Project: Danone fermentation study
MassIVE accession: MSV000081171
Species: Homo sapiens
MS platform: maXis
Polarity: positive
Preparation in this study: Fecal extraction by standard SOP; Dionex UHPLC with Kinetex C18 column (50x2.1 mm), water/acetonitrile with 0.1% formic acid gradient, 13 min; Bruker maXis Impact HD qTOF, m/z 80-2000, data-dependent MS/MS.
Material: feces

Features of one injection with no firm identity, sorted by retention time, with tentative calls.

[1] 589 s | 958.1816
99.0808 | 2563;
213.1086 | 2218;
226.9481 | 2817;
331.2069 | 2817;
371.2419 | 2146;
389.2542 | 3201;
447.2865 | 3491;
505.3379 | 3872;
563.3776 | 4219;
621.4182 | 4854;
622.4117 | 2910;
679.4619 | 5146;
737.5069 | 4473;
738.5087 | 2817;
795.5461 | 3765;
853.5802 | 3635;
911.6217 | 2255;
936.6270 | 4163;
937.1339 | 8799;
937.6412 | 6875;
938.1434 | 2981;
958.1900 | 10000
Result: Small ions: 99.0808 C6H11O+. No formula scored well. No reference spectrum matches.

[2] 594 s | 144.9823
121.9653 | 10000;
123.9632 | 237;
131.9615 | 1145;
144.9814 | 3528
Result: Likely inorganic or metal-containing ion. Confidence 0.80.

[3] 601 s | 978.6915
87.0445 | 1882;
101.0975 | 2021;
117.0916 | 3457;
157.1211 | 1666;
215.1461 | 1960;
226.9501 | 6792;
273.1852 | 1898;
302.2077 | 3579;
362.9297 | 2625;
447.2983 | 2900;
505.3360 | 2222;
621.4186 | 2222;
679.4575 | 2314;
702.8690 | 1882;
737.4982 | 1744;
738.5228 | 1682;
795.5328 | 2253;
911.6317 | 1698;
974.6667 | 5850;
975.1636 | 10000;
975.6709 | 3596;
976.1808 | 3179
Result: Small ions: 117.0916 C6H13O2+, 87.0445 C4H7O2+. No formula scored well. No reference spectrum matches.
